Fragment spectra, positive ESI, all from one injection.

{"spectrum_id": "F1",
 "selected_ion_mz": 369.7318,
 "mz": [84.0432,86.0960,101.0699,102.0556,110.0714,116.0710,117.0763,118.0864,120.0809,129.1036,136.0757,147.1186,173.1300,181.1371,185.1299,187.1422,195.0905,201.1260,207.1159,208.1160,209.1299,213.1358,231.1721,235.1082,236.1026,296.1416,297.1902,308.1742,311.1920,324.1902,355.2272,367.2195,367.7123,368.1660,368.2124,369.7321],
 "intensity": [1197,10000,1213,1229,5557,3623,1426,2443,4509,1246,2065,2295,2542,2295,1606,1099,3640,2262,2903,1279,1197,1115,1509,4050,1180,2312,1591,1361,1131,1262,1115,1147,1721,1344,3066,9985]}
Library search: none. No confident formula. By mass alone: 118.0864 C5H12NO2+, 116.0710 C5H10NO2+, 102.0556 C4H8NO2+, 101.0699 C4H9N2O+, 86.0960 C5H12N+. RT 2.9 min.

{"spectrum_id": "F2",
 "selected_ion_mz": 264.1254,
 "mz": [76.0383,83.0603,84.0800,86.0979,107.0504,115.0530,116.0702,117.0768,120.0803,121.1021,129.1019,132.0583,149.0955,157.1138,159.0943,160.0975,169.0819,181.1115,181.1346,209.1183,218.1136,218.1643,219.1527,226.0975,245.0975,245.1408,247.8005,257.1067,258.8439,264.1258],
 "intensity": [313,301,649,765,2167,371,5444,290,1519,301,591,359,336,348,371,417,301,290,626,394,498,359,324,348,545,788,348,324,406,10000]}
Tentative composition C14H18NO4+. Estimated probability 0.59. RT 2.9 min.
Fragment ions: 76.0383 C2H6NO2+ (loss of C12H12O2); 84.0800 C5H10N+ (loss of C9H8O4); 86.0979 C5H12N+ (loss of C9H6O4); 107.0504 C7H7O+ (loss of C7H11NO3); 115.0530 C9H7+ (loss of C5H11NO4); 116.0702 C5H10NO2+ (loss of C9H8O2); 120.0803 C8H10N+ (loss of C6H8O4); 121.1021 C9H13+ (loss of C5H5NO4); 149.0955 C10H13O+ (loss of C4H5NO3); 160.0975 C7H14NO3+ (loss of C7H4O); 209.1183 C12H17O3+ (loss of C2HNO); 264.1258 precursor

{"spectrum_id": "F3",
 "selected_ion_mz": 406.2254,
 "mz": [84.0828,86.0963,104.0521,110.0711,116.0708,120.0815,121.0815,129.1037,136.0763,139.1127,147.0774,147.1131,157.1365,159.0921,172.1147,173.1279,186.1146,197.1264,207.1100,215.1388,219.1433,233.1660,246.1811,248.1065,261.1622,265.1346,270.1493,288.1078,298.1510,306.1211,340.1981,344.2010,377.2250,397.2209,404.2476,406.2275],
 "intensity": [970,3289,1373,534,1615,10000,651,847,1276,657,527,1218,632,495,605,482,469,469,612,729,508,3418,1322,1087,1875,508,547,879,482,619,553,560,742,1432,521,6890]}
Tentative composition C22H32NO6+. Another ion of the same compound would help confirm this. Estimated probability 0.59. RT 2.9 min.
Fragment ions: 84.0828 C5H10N+; 86.0963 C5H12N+; 116.0708 C5H10NO2+; 120.0815 C8H10N+; 136.0763 C8H10NO+; 139.1127 C9H15O+; 172.1147 C12H14N+; 186.1146 C9H16NO3+; 261.1622 C20H21+ (loss of C2H11NO6); 270.1493 C17H20NO2+ (loss of C5H12O4); 406.2275 precursor

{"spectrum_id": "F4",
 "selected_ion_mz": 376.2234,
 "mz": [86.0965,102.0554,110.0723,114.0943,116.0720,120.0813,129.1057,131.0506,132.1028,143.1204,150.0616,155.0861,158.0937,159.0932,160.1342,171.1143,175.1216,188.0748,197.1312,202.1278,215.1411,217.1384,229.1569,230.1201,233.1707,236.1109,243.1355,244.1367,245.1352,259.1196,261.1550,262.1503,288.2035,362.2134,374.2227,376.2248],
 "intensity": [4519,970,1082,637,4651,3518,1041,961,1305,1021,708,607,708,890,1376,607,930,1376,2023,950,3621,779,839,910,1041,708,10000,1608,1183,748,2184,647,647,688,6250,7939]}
C20H30N3O4+; most likely C20H29N3O4 as [M+H]+. No structure assigned. A better scan would help confirm this. Estimated probability 0.75. RT 2.9 min.
Fragment ions: 86.0965 C5H12N+; 102.0554 C4H8NO2+; 110.0723 C5H8N3+; 116.0720 C5H10NO2+; 120.0813 C8H10N+; 131.0506 C9H7O+; 132.1028 C6H14NO2+; 143.1204 C7H15N2O+; 155.0861 C12H11+; 158.0937 C6H12N3O2+; 159.0932 C10H11N2+; 160.1342 C8H18NO2+; 171.1143 C8H15N2O2+; 197.1312 C10H17N2O2+ (loss of C10H13NO2); 215.1411 C10H19N2O3+ (loss of C10H11NO); 229.1569 C11H21N2O3+ (loss of C9H9NO); 230.1201 C14H16NO2+ (loss of C6H14N2O2); 243.1355 C11H19N2O4+ (loss of C9H11N); 245.1352 C19H17+ (loss of CH13N3O4); 362.2134 C19H28N3O4+ (loss of CH2); 376.2248 precursor
Possible structures for C20H29N3O4 [M+H]+ (probability): Ile-Phe-Pro, CCC(C)C(N)C(=O)NC(Cc1ccccc1)C(=O)N1CCCC1C(=O)O, p=0.15; Leu-Phe-Pro, CC(C)CC(N)C(=O)NC(Cc1ccccc1)C(=O)N1CCCC1C(=O)O, p=0.13; Phe-Ile-Pro, CCC(C)C(NC(=O)C(N)Cc1ccccc1)C(=O)N1CCCC1C(=O)O, p=0.06; Phe-Leu-Pro, CC(C)CC(NC(=O)C(N)Cc1ccccc1)C(=O)N1CCCC1C(=O)O, p=0.06; none of these, p=0.60

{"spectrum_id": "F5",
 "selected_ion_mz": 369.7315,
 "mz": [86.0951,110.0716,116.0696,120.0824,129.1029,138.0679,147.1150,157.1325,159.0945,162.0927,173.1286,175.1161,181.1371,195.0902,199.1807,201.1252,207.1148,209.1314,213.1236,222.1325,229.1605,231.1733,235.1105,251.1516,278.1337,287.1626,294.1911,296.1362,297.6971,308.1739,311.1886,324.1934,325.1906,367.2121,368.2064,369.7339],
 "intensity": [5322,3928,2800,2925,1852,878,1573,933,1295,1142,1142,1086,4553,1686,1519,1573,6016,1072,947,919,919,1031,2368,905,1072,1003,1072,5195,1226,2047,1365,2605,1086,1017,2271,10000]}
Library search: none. No confident formula. By mass alone: 116.0696 C5H10NO2+, 86.0951 C5H12N+. RT 2.9 min.

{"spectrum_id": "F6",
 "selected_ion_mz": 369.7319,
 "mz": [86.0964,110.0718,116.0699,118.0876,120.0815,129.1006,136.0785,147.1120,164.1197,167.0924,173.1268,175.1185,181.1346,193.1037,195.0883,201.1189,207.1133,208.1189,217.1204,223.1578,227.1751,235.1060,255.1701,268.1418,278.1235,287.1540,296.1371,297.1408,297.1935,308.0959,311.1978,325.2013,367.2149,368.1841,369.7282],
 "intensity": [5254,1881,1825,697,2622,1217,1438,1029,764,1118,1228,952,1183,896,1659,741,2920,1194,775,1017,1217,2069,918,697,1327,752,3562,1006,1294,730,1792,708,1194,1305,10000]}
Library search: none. No confident formula. By mass alone: 147.1120 C6H15N2O2+, 118.0876 C5H12NO2+, 116.0699 C5H10NO2+, 86.0964 C5H12N+. RT 2.9 min.

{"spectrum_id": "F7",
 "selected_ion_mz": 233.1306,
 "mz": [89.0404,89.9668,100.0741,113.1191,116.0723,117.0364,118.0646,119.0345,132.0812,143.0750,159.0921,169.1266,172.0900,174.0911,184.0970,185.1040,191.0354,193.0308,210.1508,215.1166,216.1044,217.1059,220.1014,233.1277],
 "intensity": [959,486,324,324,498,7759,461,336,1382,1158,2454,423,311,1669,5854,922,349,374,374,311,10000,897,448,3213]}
Tentatively Tryptophan ethyl ester, CCOC(=O)C(N)Cc1c[nH]c2ccccc12 (C13H16N2O2, [M+H]+). Likely class: Carboxylic acids and derivatives. Estimated probability 0.64. RT 3.0 min.
Fragment ions: 89.0404 C7H5+ (loss of C6H12N2O2); 116.0723 C5H10NO2+ (loss of C8H7N); 118.0646 C8H8N+ (loss of C5H9NO2); 132.0812 C9H10N+ (loss of C4H7NO2); 159.0921 C10H11N2+ (loss of C3H6O2); 174.0911 C11H12NO+ (loss of C2H5NO); 216.1044 C13H14NO2+ (loss of NH3); 233.1277 precursor
Possible structures for C13H16N2O2 [M+H]+ (probability): Tryptophan ethyl ester, CCOC(=O)C(N)Cc1c[nH]c2ccccc12, p=0.64; none of these, p=0.36

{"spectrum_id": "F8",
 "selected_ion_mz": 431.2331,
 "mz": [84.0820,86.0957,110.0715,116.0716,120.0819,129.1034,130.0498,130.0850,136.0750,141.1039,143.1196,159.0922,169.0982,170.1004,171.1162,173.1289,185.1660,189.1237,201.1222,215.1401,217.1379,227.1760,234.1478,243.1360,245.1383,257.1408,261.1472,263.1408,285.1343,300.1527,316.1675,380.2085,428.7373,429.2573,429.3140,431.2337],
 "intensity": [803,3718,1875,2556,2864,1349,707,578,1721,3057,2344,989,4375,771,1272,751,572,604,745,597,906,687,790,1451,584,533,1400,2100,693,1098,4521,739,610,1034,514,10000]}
Tentative composition C22H31N4O5+. A better scan would help confirm this. Estimated probability 0.80. RT 3.0 min.
Fragment ions: 84.0820 C5H10N+; 86.0957 C5H12N+; 110.0715 C5H8N3+; 116.0716 C5H10NO2+; 120.0819 C8H10N+; 129.1034 C6H13N2O+; 130.0498 C5H8NO3+; 141.1039 C7H13N2O+; 143.1196 C7H15N2O+; 159.0922 C10H11N2+; 169.0982 C8H13N2O2+; 171.1162 C13H15+; 173.1289 C8H17N2O2+; 185.1660 C10H21N2O+; 189.1237 C8H17N2O3+; 201.1222 C9H17N2O3+; 215.1401 C10H19N2O3+; 227.1760 C12H23N2O2+; 243.1360 C11H19N2O4+ (loss of C11H12N2O); 263.1408 C14H19N2O3+ (loss of C8H12N2O2); 285.1343 C15H17N4O2+ (loss of C7H14O3); 300.1527 C20H18N3+ (loss of C2H13NO5); 316.1675 C17H22N3O3+ (loss of C5H9NO2); 431.2337 precursor

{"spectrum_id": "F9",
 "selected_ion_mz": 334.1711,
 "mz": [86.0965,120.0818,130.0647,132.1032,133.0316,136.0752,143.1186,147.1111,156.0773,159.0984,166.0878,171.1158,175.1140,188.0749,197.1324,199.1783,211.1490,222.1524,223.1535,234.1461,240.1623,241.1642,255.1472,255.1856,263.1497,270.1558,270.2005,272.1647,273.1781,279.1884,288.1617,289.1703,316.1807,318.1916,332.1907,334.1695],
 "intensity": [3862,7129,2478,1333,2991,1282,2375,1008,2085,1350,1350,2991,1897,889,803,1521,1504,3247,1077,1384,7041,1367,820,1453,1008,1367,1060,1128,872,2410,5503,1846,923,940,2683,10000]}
C15H28NO5S+; most likely C15H27NO5S as [M+H]+. No structure assigned. Likely class: Carboxylic acids and derivatives. A better scan would help confirm this. Estimated probability 0.82. RT 3.0 min.
Fragment ions: 86.0965 C5H12N+; 120.0818 C8H10N+; 130.0647 C9H8N+; 132.1032 C6H14NO2+; 133.0316 C5H9O2S+; 136.0752 C8H10NO+ (loss of C7H18O4S); 166.0878 C9H12NO2+ (loss of C6H16O3S); 171.1158 C13H15+ (loss of C2H13NO5S); 175.1140 C12H15O+ (loss of C3H13NO4S); 188.0749 C8H14NO2S+ (loss of C7H14O3); 240.1623 C13H22NO3+ (loss of C2H6O2S); 270.1558 C14H24NO2S+ (loss of CH2O2 + H2O); 288.1617 C14H26NO3S+ (loss of CH2O2); 334.1695 precursor
Possible structures for C15H27NO5S [M+H]+ (probability): CSCCC(NC(=O)CCCCCCCCC(=O)O)C(=O)O (in silico), p=0.13; none of these, p=0.87

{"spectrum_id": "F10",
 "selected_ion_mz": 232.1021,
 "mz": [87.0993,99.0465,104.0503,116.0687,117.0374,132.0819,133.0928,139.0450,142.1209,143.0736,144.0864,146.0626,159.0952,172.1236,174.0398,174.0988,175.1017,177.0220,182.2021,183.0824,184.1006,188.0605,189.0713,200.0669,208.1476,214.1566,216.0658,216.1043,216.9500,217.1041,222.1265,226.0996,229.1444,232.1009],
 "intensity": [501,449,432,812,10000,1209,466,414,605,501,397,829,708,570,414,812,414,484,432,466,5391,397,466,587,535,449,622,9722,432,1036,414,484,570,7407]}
The ion is C10H18NO3S+. A better scan would help confirm this. RT 3.0 min.

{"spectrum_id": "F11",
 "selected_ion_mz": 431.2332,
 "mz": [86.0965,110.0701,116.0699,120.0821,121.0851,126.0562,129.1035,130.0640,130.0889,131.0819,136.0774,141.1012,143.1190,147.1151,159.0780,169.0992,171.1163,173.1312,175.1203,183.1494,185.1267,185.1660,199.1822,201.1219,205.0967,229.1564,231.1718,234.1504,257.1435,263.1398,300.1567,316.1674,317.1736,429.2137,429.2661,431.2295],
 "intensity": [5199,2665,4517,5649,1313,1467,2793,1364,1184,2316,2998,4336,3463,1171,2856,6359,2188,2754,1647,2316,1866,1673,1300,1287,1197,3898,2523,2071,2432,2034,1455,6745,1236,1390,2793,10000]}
Tentative composition C22H31N4O5+. A better scan would help confirm this. Estimated probability 0.74. RT 3.0 min.
Fragment ions: 86.0965 C5H12N+; 110.0701 C5H8N3+; 120.0821 C8H10N+; 126.0562 C6H8NO2+; 129.1035 C6H13N2O+; 131.0819 C5H11N2O2+; 136.0774 C8H10NO+; 141.1012 C7H13N2O+; 143.1190 C7H15N2O+; 147.1151 C6H15N2O2+; 159.0780 C6H11N2O3+; 169.0992 C8H13N2O2+; 171.1163 C13H15+; 173.1312 C8H17N2O2+; 175.1203 C6H15N4O2+; 183.1494 C10H19N2O+; 185.1660 C10H21N2O+; 199.1822 C11H23N2O+; 229.1564 C11H21N2O3+; 231.1718 C11H23N2O3+; 234.1504 C14H20NO2+ (loss of C8H11N3O3); 257.1435 C14H17N4O+ (loss of C8H14O4); 263.1398 C14H19N2O3+ (loss of C8H12N2O2); 300.1567 C13H22N3O5+ (loss of C9H9N); 316.1674 C17H22N3O3+ (loss of C5H9NO2); 431.2295 precursor

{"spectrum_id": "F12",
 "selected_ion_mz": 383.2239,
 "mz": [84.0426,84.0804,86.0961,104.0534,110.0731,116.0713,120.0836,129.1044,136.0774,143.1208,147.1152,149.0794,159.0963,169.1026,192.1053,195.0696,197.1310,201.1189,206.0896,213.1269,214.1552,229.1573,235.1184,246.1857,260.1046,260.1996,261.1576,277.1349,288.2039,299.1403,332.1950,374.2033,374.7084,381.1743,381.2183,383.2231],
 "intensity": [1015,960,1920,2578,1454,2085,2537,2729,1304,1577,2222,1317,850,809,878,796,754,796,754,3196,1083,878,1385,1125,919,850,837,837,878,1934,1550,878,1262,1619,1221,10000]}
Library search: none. No confident formula. By mass alone: 116.0713 C5H10NO2+, 86.0961 C5H12N+, 84.0804 C5H10N+. RT 3.0 min.

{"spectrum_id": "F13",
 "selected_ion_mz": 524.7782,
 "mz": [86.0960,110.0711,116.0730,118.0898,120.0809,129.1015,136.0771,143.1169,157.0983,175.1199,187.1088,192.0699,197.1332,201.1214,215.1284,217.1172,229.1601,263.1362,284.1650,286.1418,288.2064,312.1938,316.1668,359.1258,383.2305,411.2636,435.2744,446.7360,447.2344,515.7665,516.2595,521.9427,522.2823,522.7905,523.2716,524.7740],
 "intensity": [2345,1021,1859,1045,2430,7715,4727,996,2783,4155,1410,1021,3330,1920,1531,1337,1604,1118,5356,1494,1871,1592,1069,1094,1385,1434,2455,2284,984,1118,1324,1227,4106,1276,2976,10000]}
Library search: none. No confident formula. Losses from the precursor: C6H6 to 446.7360. By mass alone: 116.0730 C5H10NO2+, 86.0960 C5H12N+. RT 3.1 min.

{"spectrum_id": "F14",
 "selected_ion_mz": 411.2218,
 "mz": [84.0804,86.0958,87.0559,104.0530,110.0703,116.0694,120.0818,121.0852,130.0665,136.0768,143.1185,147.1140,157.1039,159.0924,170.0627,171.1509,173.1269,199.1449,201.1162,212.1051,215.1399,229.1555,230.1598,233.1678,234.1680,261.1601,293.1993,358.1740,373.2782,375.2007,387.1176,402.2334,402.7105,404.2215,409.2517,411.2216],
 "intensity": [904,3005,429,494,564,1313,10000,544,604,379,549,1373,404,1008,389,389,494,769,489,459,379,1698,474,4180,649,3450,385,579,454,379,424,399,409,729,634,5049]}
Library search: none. No confident formula. By mass alone: 116.0694 C5H10NO2+, 86.0958 C5H12N+, 84.0804 C5H10N+. RT 3.1 min.

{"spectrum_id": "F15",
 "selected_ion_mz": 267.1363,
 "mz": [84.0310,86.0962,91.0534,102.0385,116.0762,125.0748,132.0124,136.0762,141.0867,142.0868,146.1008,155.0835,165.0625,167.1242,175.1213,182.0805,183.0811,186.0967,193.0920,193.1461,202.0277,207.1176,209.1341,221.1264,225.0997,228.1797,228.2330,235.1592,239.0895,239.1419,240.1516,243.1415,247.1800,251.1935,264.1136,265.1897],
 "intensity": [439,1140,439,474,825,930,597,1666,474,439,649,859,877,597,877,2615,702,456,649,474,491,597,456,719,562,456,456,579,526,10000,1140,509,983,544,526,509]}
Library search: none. No confident formula. Losses from the precursor: CO to 239.1419. By mass alone: 86.0962 C5H12N+. RT 3.1 min.

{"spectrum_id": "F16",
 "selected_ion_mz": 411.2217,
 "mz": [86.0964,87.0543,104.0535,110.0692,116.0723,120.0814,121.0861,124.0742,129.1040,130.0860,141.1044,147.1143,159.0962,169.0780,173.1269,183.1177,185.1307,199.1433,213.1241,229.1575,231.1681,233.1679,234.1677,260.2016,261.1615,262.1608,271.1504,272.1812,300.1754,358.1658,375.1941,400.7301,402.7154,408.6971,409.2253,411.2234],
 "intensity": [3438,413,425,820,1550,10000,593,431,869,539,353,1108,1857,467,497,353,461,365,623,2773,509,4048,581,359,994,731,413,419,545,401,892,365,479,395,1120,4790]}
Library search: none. No confident formula. By mass alone: 116.0723 C5H10NO2+, 86.0964 C5H12N+. RT 3.1 min.

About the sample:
Organism or sample type: Mus musculus
Instrument: maXis
Study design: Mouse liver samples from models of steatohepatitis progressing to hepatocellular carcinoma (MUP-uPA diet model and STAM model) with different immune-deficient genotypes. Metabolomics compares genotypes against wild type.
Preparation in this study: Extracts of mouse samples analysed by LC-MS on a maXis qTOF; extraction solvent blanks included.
Model: MUP-uPA
Genotype: Rag1 knockout
Project: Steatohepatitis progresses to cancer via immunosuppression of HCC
